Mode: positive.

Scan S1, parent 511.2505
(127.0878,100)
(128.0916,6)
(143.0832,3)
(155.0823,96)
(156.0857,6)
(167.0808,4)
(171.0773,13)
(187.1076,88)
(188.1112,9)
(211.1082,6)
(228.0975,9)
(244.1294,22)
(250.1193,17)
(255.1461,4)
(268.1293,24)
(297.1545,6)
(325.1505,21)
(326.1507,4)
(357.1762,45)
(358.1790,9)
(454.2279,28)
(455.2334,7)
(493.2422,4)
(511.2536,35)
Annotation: Tentatively CC(NC(=O)C1CCCN1C(=O)CNC(=O)C1CC(O)CN1C(=O)C1CCCN1C(=O)CN)C(=O)O or a related isomer (C22H34N6O8, [M+H]+). Class: Polypeptides. Confidence 0.57. RT 1.8 min.
Assigned peaks: 511.2536 C22H35N6O8+ precursor; 325.1505 C14H21N4O5+; 268.1293 C12H18N3O4+; 250.1193 C12H16N3O3+; 244.1294 C10H18N3O4+; 211.1082 C10H15N2O3+; 187.1076 C8H15N2O3+; 171.0773 C7H11N2O3+; 155.0823 C7H11N2O2+; 127.0878 C6H11N2O+
Possible structures for C22H34N6O8 [M+H]+ (probability): CC(NC(=O)C1CCCN1C(=O)CNC(=O)C1CC(O)CN1C(=O)C1CCCN1C(=O)CN)C(=O)O: 0.57; not listed: 0.43

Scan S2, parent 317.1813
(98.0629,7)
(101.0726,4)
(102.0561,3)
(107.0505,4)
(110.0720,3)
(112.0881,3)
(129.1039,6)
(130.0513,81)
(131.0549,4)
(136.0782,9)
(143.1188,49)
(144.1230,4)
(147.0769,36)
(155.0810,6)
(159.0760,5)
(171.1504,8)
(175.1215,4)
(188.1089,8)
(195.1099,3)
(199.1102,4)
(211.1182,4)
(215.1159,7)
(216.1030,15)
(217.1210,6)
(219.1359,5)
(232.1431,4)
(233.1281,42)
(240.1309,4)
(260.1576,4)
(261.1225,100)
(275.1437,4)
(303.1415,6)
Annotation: Likely formula C13H24N4O5 ([M+H]+, ion C13H25N4O5+). Confidence 0.77. RT 1.8 min.
Assigned peaks: 219.1359 C9H19N2O4+; 188.1089 C12H14NO+; 171.1504 C9H19N2O+; 159.0760 C6H11N2O3+; 147.0769 C5H11N2O3+; 143.1188 C7H15N2O+; 130.0513 C5H8NO3+; 107.0505 C7H7O+

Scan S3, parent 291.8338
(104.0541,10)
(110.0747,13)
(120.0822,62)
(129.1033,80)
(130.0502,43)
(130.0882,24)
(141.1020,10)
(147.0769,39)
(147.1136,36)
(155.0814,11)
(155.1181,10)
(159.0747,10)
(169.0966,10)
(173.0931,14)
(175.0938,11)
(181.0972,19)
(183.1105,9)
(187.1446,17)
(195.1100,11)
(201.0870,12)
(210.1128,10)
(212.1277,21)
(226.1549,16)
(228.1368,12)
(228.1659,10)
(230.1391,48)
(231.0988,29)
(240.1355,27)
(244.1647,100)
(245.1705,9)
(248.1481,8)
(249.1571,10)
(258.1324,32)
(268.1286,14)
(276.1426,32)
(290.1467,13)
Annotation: Not annotated. RT 1.9 min.

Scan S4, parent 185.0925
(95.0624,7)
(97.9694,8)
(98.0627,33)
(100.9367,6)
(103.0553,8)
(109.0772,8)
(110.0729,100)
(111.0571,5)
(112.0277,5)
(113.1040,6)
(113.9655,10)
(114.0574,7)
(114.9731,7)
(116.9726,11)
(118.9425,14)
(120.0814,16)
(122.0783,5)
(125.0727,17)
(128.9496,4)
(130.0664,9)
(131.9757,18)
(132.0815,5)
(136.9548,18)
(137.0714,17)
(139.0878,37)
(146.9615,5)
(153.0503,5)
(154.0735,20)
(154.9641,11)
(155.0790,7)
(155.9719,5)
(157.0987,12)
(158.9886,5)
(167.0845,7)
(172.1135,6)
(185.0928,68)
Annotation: Tentative composition C8H13N2O3+. Confidence 0.59. RT 1.9 min.
Assigned peaks: 185.0928 C8H13N2O3+ precursor; 157.0987 C7H13N2O2+; 154.0735 C7H10N2O2+•; 139.0878 C7H11N2O+; 137.0714 C7H9N2O+; 109.0772 C6H9N2+

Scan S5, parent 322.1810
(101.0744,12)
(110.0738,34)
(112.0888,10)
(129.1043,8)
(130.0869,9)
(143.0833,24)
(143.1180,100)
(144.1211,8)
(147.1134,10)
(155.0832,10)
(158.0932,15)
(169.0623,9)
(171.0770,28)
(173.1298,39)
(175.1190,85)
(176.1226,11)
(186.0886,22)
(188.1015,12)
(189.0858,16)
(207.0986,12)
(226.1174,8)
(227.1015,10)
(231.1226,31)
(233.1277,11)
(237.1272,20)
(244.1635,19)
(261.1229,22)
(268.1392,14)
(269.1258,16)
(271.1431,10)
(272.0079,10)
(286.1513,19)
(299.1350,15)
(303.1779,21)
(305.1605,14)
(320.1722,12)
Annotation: Small ions: 147.1134 C6H15N2O2+. RT 1.9 min.

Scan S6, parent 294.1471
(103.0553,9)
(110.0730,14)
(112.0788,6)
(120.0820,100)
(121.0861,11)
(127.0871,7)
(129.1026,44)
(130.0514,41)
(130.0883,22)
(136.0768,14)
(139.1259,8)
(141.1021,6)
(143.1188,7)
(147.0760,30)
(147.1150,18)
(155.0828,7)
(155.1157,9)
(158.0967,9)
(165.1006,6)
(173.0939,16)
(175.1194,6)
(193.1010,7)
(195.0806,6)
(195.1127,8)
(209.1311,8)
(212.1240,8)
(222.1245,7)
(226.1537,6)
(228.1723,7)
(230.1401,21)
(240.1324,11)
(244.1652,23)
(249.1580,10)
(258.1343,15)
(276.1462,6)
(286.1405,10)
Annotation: Small ions: 158.0967 C11H12N+, 147.0760 C5H11N2O3+, 143.1188 C7H15N2O+, 136.0768 C8H10NO+, 130.0514 C5H8NO3+, 120.0820 C8H10N+, 103.0553 C8H7+. Often a marker: 120.0820 (phenylalanine immonium); isomers are possible. Ranked ion formulas (unconfirmed): C11H24N3O4S+ 0.12. RT 1.9 min.

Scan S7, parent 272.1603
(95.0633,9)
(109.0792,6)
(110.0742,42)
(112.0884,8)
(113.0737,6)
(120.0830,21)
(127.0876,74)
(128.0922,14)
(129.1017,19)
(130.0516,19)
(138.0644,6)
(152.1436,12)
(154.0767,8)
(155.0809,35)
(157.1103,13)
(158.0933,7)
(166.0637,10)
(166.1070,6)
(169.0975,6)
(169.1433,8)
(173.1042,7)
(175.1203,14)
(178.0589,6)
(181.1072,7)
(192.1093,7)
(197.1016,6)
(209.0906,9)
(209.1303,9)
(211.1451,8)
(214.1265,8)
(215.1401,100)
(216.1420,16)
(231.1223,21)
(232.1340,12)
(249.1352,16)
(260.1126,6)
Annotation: Likely formula C12H21N3O4 ([M+H]+, ion C12H22N3O4+). Confidence 0.83. RT 2.0 min.
Assigned peaks: 215.1401 C10H19N2O3+; 211.1451 C11H19N2O2+; 209.1303 C11H17N2O2+; 169.0975 C8H13N2O2+; 166.1070 C6H16NO4+; 158.0933 C6H12N3O2+; 152.1436 C10H18N+; 129.1017 C6H13N2O+; 127.0876 C6H11N2O+
Possible structures for C12H21N3O4 [M+H]+ (probability): Gly-Pro-Val, CC(C)C(NC(=O)C1CCCN1C(=O)CN)C(=O)O: 0.29; not listed: 0.71

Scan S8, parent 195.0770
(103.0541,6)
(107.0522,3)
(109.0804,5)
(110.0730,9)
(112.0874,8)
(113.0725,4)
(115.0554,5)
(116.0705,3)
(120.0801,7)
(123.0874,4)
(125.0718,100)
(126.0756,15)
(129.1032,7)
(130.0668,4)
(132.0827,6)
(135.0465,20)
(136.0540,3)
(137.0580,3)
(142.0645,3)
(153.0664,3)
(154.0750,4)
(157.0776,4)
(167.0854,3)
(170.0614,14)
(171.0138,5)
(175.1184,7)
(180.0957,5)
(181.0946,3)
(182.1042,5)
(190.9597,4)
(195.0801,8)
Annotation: Likely formula C9H10N2O3 ([M+H]+, ion C9H11N2O3+). A better scan would help confirm this. Confidence 0.78. RT 2.0 min.
Assigned peaks: 125.0718 C6H9N2O+; 103.0541 C8H7+

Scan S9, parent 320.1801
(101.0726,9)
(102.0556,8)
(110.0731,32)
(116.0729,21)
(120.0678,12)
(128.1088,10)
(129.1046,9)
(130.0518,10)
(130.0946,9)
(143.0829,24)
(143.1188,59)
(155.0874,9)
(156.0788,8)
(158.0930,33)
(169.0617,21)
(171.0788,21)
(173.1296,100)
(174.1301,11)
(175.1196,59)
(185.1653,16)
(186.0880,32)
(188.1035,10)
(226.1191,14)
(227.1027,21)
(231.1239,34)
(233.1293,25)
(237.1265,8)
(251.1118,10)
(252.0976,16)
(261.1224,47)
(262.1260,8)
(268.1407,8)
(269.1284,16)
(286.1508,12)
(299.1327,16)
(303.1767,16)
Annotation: Small ions: 143.1188 C7H15N2O+, 102.0556 C4H8NO2+. RT 2.0 min.

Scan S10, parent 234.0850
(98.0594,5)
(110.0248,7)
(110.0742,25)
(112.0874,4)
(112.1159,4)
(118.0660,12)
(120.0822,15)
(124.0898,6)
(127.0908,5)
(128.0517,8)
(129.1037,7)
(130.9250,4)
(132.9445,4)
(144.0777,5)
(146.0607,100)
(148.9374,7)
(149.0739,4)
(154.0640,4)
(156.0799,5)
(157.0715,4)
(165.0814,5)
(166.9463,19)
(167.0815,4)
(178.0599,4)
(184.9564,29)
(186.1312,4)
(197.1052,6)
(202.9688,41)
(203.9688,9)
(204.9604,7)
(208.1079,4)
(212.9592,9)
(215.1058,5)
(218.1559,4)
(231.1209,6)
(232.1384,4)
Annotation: Likely formula C9H13N3O3 ([M+Na]+, ion C9H13N3NaO3+). This ion alone may not settle the call. Confidence 0.84. RT 2.0 min.
Assigned peaks: 167.0815 C8H11N2O2+; 146.0607 C9H8NO+; 144.0777 C5H10N3O2+; 129.1037 C6H13N2O+; 120.0822 C8H10N+; 118.0660 C8H8N+; 112.0874 C5H10N3+; 110.0248 C5H4NO2+

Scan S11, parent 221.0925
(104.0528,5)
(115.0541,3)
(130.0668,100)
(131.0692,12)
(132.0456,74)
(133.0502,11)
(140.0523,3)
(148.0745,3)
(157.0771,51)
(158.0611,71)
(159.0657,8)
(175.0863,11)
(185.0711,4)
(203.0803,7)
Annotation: Likely formula C11H12N2O3 ([M+H]+, ion C11H13N2O3+). A better scan would help confirm this. Confidence 0.89. RT 2.0 min.
Assigned peaks: 185.0711 C11H9N2O+; 175.0863 C10H11N2O+; 158.0611 C10H8NO+; 157.0771 C10H9N2+; 132.0456 C8H6NO+
Possible structures for C11H12N2O3 [M+H]+ (probability): Oxindolylalanine, NC(CC1C(=O)Nc2ccccc21)C(=O)O: 0.44; 2-amino-3-(3-hydroxyindol-3-yl)propanoic acid, NC(CC1(O)C=Nc2ccccc21)C(=O)O: 0.03; not listed: 0.53

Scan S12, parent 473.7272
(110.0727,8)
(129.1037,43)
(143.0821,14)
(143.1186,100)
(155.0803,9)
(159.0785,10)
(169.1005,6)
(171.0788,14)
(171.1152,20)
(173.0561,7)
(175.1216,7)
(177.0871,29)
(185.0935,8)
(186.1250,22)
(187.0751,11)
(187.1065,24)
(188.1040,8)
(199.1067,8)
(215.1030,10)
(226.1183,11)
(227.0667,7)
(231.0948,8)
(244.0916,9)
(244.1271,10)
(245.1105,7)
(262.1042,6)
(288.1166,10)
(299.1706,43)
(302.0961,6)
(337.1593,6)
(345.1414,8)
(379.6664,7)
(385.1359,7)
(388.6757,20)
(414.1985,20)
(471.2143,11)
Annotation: Small ions: 173.0561 C6H9N2O4+, 129.1037 C6H13N2O+. RT 2.0 min.

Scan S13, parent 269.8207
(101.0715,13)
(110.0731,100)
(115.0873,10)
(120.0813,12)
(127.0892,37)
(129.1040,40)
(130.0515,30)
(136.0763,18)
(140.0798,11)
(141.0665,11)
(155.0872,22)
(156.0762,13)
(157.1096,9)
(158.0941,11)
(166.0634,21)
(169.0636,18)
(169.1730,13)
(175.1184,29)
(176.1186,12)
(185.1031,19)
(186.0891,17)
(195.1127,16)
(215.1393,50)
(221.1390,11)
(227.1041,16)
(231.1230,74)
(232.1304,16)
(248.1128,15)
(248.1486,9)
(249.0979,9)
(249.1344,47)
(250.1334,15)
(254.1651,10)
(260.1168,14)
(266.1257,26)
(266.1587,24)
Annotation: Unknown. RT 2.1 min.

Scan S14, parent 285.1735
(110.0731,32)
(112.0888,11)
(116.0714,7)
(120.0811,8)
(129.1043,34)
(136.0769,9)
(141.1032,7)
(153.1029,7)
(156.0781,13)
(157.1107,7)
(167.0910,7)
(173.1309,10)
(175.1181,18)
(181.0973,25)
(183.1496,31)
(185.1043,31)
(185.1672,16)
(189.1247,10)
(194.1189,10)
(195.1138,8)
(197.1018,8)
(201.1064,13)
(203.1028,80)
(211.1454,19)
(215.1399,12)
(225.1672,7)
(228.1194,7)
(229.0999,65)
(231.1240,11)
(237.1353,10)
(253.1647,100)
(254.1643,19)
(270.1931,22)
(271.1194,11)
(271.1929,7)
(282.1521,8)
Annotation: Small ions: 141.1032 C7H13N2O+, 136.0769 C8H10NO+, 120.0811 C8H10N+. RT 2.1 min.

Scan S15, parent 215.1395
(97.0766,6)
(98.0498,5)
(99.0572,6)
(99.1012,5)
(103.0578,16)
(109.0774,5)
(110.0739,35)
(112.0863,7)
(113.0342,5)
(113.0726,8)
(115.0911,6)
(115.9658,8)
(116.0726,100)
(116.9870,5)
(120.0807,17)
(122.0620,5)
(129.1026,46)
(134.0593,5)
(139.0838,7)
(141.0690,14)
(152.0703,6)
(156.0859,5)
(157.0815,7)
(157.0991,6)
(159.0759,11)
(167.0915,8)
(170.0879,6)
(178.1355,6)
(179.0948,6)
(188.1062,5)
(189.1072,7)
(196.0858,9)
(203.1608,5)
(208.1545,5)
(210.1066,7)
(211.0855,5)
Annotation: Tentative composition C10H19N2O3+. Possibly formed in the source. Much of the strong signal is not assigned to this ion. RT 2.1 min.

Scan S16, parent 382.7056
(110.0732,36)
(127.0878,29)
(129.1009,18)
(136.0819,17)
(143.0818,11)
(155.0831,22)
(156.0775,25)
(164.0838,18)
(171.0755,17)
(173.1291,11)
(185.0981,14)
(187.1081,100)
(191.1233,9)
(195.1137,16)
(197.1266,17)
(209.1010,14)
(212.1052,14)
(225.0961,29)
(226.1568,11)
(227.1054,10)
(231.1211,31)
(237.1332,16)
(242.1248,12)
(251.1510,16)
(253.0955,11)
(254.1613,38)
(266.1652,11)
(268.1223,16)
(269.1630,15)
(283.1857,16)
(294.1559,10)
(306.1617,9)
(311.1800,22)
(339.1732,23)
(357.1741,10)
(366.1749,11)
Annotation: Small ions: 143.0818 C6H11N2O2+, 127.0878 C6H11N2O+. RT 2.1 min.

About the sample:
Source: Cutibacterium acnes
Acquired on: maXis
Sample: setting: anaerobic culture; material: culture supernatant XAD16 extract; medium: BHI liquid medium; treatment: monoculture; strain: KPA171202; method: C18 reversed phase, ESI positive, maXis Q-TOF
Project: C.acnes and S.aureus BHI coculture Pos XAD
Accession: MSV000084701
